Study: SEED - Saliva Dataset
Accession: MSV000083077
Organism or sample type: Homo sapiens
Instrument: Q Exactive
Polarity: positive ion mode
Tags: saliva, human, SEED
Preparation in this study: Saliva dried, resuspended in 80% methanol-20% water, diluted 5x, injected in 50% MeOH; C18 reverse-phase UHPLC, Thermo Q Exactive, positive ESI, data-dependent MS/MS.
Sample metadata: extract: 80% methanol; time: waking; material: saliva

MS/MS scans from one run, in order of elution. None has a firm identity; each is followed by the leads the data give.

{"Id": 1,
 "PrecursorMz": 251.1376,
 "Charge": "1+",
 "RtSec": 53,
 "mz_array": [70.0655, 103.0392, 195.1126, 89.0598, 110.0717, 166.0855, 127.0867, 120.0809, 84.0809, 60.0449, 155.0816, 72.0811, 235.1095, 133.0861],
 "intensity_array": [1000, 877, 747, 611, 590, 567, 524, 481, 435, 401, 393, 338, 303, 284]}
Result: Small ions: 127.0867 C6H11N2O+, 120.0809 C8H10N+, 103.0392 C4H7O3+, 89.0598 C4H9O2+, 70.0655 C4H8N+. Formula: undetermined. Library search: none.

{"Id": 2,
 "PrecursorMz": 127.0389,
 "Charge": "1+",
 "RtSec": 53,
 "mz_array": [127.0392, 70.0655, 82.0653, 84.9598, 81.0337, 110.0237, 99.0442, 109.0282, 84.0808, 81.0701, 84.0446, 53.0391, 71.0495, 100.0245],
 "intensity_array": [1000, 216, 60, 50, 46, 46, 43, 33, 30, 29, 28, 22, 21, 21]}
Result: Mass differences fit H2O to 109.0282, CO to 99.0442, CH2O2 to 81.0337, C2H2O3 to 53.0391. Small ions: 109.0282 C6H5O2+, 99.0442 C5H7O2+, 81.0337 C5H5O+, 71.0495 C4H7O+, 53.0391 C4H5+. Formula: undetermined. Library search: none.

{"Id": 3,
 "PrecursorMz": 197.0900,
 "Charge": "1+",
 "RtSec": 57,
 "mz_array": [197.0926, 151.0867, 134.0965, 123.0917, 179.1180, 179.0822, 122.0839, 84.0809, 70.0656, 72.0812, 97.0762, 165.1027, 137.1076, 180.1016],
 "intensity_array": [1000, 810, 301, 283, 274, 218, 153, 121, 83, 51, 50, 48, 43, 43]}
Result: Peaks explained: 179.0822 C9H11N2O2+, 151.0867 C8H11N2O+, 123.0917 C7H11N2+, 84.0809 C5H10N+, 72.0812 C4H10N+, 70.0656 C4H8N+. Likely formula C9H12N2O3 ([M+H]+, ion C9H13N2O3+). Confidence 0.78.

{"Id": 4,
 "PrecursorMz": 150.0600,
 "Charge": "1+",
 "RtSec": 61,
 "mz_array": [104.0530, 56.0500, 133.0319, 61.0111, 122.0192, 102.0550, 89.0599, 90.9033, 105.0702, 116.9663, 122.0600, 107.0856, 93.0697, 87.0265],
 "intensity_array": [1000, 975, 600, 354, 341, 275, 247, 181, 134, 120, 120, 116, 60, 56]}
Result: Fragments: 104.0530 C4H10NS+, 56.0500 C3H6N+. Likely formula C5H11NO2S ([M+H]+, ion C5H12NO2S+). Confidence 0.81.

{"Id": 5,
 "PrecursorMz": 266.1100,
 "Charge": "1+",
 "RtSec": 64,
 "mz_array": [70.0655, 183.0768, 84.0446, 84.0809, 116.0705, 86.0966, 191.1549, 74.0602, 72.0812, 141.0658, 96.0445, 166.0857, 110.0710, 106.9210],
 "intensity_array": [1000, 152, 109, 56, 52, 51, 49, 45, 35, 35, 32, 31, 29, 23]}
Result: Small ions: 116.0705 C5H10NO2+, 86.0966 C5H12N+, 84.0809 C5H10N+, 84.0446 C4H6NO+, 70.0655 C4H8N+. Formula: undetermined. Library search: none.

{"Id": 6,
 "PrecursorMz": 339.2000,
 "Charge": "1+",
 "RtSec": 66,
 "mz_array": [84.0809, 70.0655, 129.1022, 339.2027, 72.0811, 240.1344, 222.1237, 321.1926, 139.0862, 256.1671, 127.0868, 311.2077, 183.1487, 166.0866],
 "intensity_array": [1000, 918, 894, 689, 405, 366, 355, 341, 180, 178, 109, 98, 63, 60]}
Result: Small ions: 129.1022 C6H13N2O+, 127.0868 C6H11N2O+, 84.0809 C5H10N+, 72.0811 C4H10N+, 70.0655 C4H8N+. Tentative formulas, best first: C14H28N4NaO4+ 0.22. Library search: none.

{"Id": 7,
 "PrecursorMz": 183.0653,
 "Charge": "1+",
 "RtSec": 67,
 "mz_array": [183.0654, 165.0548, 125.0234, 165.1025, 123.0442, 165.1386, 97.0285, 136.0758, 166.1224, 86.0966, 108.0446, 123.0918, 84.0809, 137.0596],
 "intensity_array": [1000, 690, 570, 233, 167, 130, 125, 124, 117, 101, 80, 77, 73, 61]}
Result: Mass differences fit H2O to 165.0548, C2H4O2 to 123.0442. Small ions: 125.0234 C6H5O3+, 123.0442 C7H7O2+, 108.0446 C6H6NO+, 97.0285 C5H5O2+. Formula: undetermined. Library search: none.

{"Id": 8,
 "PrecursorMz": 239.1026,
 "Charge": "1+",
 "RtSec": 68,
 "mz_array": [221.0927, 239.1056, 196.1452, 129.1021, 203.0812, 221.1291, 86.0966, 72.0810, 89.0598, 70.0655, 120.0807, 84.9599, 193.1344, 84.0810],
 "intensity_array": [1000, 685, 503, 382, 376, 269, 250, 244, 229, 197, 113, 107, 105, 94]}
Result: Mass differences fit H2O to 221.0927, 2 H2O to 203.0812. Small ions: 129.1021 C6H13N2O+, 89.0598 C4H9O2+, 86.0966 C5H12N+, 72.0810 C4H10N+, 70.0655 C4H8N+. Formula: undetermined. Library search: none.

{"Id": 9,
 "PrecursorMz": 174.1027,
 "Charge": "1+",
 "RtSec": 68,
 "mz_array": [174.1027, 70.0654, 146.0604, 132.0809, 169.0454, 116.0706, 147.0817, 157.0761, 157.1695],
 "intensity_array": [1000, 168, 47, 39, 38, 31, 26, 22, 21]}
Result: Mass differences fit NH3 to 157.0761. Likely formula C10H11N3 ([M+H]+, ion C10H12N3+). This scan alone may not settle the call. Confidence 0.83.

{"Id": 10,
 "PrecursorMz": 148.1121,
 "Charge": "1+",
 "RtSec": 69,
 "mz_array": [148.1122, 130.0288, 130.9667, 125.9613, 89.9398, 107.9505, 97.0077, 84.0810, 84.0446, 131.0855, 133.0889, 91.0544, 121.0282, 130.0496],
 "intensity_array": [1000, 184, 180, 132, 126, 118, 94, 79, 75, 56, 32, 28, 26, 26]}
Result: Mass differences fit NH3 to 131.0855. Tentative composition C10H14N+. The call may need more than this one scan.

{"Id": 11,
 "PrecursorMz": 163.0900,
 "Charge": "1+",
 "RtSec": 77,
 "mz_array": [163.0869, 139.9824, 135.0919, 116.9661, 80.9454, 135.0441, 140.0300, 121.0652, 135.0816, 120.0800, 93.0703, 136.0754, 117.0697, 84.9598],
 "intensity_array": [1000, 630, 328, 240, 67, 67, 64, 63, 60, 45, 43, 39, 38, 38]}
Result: Formula: undetermined. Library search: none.

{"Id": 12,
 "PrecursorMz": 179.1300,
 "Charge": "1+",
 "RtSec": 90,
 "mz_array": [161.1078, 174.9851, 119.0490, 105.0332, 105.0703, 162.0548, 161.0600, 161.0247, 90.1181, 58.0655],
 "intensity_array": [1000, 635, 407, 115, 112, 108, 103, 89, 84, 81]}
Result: Small ions: 105.0703 C8H9+, 58.0655 C3H8N+. Formula: undetermined. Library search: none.

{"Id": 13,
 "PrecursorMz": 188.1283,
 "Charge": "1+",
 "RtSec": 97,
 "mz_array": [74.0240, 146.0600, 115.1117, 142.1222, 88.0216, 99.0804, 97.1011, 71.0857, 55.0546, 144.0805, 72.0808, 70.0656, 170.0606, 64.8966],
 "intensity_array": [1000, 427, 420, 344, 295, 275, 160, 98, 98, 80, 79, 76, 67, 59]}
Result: Mass differences fit CH2O2 to 142.1222. Main product ions: 142.1222 C8H16NO+, 115.1117 C7H15O+, 74.0240 C2H4NO2+. [M+H]+ of C9H17NO3; best candidate, uncertain: 2-amino-4-oxononanoic acid, CCCCCC(=O)CC(N)C(=O)O. Confidence 0.56.
Chance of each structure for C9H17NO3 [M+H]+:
- 2-amino-4-oxononanoic acid, CCCCCC(=O)CC(N)C(=O)O 56%
- other 44%

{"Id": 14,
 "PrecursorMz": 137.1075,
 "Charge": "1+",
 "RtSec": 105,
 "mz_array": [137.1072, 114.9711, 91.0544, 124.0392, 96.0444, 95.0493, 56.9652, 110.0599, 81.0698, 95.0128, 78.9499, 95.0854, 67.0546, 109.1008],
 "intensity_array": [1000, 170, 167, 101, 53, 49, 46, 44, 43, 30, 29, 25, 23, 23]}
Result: Tentative composition C8H13N2+. The call may need more than this one scan.

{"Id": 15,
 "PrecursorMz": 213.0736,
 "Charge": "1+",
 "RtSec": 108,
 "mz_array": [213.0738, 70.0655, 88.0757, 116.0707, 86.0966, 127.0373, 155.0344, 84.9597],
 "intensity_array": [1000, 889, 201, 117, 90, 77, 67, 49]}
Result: Small ions: 155.0344 C7H7O4+, 70.0655 C4H8N+. Formula: undetermined. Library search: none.
